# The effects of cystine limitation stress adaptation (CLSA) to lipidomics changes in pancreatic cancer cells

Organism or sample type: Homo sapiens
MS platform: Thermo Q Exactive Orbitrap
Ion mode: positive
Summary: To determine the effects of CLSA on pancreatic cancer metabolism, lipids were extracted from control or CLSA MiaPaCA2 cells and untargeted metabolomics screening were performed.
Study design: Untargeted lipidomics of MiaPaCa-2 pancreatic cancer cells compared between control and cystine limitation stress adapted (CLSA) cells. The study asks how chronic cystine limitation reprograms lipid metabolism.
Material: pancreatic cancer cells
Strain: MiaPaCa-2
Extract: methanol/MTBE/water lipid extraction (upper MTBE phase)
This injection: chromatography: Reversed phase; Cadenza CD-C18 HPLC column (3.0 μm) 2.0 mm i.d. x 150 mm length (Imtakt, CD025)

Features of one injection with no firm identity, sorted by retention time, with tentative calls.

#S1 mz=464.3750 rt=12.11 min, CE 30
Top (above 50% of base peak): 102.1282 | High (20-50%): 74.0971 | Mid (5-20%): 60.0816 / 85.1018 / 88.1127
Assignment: Ranked ion formulas (unconfirmed): C28H50NO4+ 0.55. Under C28H50NO4+: fragment formulas: 102.1282 C6H16N+, 88.1127 C5H14N+, 85.1018 C6H13+, 74.0971 C4H12N+, 60.0816 C3H10N+. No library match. The spectrum may be mixed.

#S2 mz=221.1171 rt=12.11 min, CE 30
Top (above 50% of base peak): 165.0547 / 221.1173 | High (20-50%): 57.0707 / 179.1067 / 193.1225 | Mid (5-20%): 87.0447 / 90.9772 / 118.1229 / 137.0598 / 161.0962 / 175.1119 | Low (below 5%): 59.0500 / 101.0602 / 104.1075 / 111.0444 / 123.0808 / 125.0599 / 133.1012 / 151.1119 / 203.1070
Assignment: Ion C13H17O3+, likely [M+H]+ of C13H16O3; structure open. Estimated probability 0.80.
Peak formulas, by exact mass: 221.1173 = precursor; 203.1070 = C13H15O2+ (loss of H2O); 193.1225 = C12H17O2+ (loss of CO); 179.1067 = C11H15O2+ (loss of C2H2O); 175.1119 = C12H15O+ (loss of CH2O2); 165.0547 = C9H9O3+ (loss of C4H8); 161.0962 = C11H13O+ (loss of C2H4O2); 151.1119 = C10H15O+ (loss of C3H2O2); 137.0598 = C8H9O2+ (loss of C5H8O); 133.1012 = C10H13+ (loss of C3H4O3); 125.0599 = C7H9O2+ (loss of C6H8O); 123.0808 = C8H11O+ (loss of C5H6O2); 101.0602 = C5H9O2+ (loss of C8H8O); 87.0447 = C4H7O2+ (loss of C9H10O); 59.0500 = C3H7O+ (loss of C10H10O2); 57.0707 = C4H9+ (loss of C9H8O3)

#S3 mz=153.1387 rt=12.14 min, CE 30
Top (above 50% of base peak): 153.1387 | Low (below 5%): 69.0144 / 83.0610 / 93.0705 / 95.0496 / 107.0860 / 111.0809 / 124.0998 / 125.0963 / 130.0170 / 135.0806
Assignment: Ion formula probably C9H17N2+.

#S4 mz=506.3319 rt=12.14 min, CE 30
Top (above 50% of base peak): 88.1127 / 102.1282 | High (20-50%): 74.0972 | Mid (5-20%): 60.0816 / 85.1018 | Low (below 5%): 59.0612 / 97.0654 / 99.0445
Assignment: Ranked ion formulas (unconfirmed): C25H48NO9+ 0.83. Under C25H48NO9+: main product ions: 97.0654 C6H9O+, 85.1018 C6H13+. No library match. The spectrum may be mixed.

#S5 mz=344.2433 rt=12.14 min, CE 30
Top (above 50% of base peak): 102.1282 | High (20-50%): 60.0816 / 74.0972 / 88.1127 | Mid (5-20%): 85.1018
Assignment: Ion formula probably C18H34NO5+. Estimated probability 0.81.
Peak formulas, by exact mass: 102.1282 = C6H16N+; 88.1127 = C5H14N+; 85.1018 = C6H13+; 74.0972 = C4H12N+; 60.0816 = C3H10N+

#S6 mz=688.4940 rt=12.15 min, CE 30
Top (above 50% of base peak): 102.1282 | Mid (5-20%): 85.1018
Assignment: Ranked ion formulas (unconfirmed): C44H66NO5+ 0.54. Under C44H66NO5+: assigned ions: 102.1282 C6H16N+, 85.1018 C6H13+. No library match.

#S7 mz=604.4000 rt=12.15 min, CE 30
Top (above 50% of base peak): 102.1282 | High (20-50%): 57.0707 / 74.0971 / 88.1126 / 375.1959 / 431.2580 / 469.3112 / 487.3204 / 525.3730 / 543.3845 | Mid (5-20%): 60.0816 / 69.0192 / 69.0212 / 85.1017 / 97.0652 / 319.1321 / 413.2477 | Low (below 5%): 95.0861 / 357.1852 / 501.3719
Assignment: Fragments with one fitting formula: 102.1282 C6H16N+, 97.0652 C6H9O+, 88.1126 C5H14N+, 85.1017 C6H13+, 74.0971 C4H12N+, 60.0816 C3H10N+. Formula: undetermined. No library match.

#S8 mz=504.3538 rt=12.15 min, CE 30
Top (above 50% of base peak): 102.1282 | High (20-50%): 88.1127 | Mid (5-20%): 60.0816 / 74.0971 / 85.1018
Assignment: Ranked ion formulas (unconfirmed): C26H50NO8+ 0.83. Under C26H50NO8+: assigned ions: 102.1282 C6H16N+, 88.1127 C5H14N+, 85.1018 C6H13+, 74.0971 C4H12N+, 60.0816 C3H10N+. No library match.

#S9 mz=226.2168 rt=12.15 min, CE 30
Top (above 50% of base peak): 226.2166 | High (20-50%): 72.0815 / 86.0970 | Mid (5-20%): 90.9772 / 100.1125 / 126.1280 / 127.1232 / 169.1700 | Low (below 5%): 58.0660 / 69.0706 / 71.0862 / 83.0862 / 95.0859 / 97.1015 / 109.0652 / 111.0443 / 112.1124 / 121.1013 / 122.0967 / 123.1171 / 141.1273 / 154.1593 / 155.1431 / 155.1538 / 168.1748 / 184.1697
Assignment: Ion C14H28NO+, likely [M+H]+ of C14H27NO; structure open. Estimated probability 0.73.
Peak formulas, by exact mass: 226.2166 = precursor; 184.1697 = C11H22NO+ (loss of C3H6); 168.1748 = C11H22N+ (loss of C3H6O); 155.1431 = C10H19O+ (loss of C4H9N); 141.1273 = C9H17O+ (loss of C5H11N); 126.1280 = C8H16N+ (loss of C6H12O); 123.1171 = C9H15+ (loss of C5H13NO); 122.0967 = C8H12N+ (loss of C6H16O); 121.1013 = C9H13+ (loss of C5H15NO); 112.1124 = C7H14N+ (loss of C7H14O); 109.0652 = C7H9O+ (loss of C7H19N); 100.1125 = C6H14N+ (loss of C8H14O); 95.0859 = C7H11+ (loss of C7H17NO); 86.0970 = C5H12N+ (loss of C9H16O); 83.0862 = C6H11+ (loss of C8H17NO); 72.0815 = C4H10N+ (loss of C10H18O); 71.0862 = C5H11+ (loss of C9H17NO); 69.0706 = C5H9+ (loss of C9H19NO); 58.0660 = C3H8N+ (loss of C11H20O)

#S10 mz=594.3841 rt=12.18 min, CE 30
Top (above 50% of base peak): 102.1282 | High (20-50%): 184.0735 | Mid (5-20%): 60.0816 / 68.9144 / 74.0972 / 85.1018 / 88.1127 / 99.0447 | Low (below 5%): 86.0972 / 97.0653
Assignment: Ranked ion formulas (unconfirmed): C29H56NO11+ 0.59. Under C29H56NO11+: peaks explained: 99.0447 C5H7O2+, 97.0653 C6H9O+, 85.1018 C6H13+. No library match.

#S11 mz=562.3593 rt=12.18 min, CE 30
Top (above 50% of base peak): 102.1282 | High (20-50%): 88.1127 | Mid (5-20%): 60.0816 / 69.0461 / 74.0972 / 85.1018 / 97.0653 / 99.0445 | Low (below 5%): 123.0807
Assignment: Ranked ion formulas (unconfirmed): C28H52NO10+ 0.83. Under C28H52NO10+: fragments: 99.0445 C5H7O2+, 97.0653 C6H9O+, 85.1018 C6H13+. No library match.

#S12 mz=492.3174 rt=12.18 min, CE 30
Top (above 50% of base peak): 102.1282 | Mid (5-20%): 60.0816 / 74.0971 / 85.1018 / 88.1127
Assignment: Fragments with one fitting formula: 102.1282 C6H16N+, 88.1127 C5H14N+, 85.1018 C6H13+, 74.0971 C4H12N+. Ranked ion formulas (unconfirmed): C24H46NO9+ 0.82. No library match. The spectrum may be mixed.

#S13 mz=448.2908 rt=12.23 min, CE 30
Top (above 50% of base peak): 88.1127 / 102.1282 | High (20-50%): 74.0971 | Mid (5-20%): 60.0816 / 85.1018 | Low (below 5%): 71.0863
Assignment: Fragments with one fitting formula: 102.1282 C6H16N+, 88.1127 C5H14N+, 85.1018 C6H13+, 74.0971 C4H12N+. Ranked ion formulas (unconfirmed): C22H42NO8+ 0.86. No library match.

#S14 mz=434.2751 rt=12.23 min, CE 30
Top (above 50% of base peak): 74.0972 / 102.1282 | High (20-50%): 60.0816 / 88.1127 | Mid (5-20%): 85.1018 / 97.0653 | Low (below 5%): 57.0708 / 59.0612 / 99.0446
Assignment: Fragments with one fitting formula: 102.1282 C6H16N+, 97.0653 C6H9O+, 88.1127 C5H14N+, 85.1018 C6H13+, 74.0972 C4H12N+. Formula: undetermined. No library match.

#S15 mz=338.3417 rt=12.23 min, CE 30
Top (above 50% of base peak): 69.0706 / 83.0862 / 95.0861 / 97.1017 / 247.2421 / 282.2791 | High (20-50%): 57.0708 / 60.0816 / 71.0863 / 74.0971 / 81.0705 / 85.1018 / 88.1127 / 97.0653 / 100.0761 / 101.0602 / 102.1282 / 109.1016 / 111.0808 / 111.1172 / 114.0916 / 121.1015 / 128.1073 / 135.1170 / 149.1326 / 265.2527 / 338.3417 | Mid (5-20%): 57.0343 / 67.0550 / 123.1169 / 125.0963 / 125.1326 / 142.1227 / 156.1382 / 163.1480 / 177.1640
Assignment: Ion C22H44NO+, likely [M+H]+ of C22H43NO; structure open. Estimated probability 0.86.
Peak formulas, by exact mass: 338.3417 = precursor; 282.2791 = C18H36NO+ (loss of C4H8); 265.2527 = C18H33O+ (loss of C4H11N); 177.1640 = C13H21+ (loss of C9H23NO); 163.1480 = C12H19+ (loss of C10H25NO); 156.1382 = C9H18NO+ (loss of C13H26); 149.1326 = C11H17+ (loss of C11H27NO); 142.1227 = C8H16NO+ (loss of C14H28); 135.1170 = C10H15+; 128.1073 = C7H14NO+; 125.1326 = C9H17+; 125.0963 = C8H13O+; 123.1169 = C9H15+; 121.1015 = C9H13+; 114.0916 = C6H12NO+; 111.1172 = C8H15+; 111.0808 = C7H11O+; 109.1016 = C8H13+; 102.1282 = C6H16N+; 100.0761 = C5H10NO+; 97.1017 = C7H13+; 97.0653 = C6H9O+; 95.0861 = C7H11+; 88.1127 = C5H14N+; 85.1018 = C6H13+; 83.0862 = C6H11+; 81.0705 = C6H9+; 74.0971 = C4H12N+; 71.0863 = C5H11+; 69.0706 = C5H9+; 67.0550 = C5H7+; 60.0816 = C3H10N+; 57.0708 = C4H9+; 57.0343 = C3H5O+
Structure candidates for C22H43NO [M+H]+, most likely first: N-tert-butyloctadec-9-enamide, CCCCCCCCC=CCCCCCCCC(=O)NC(C)(C)C 0.12; something else 0.88
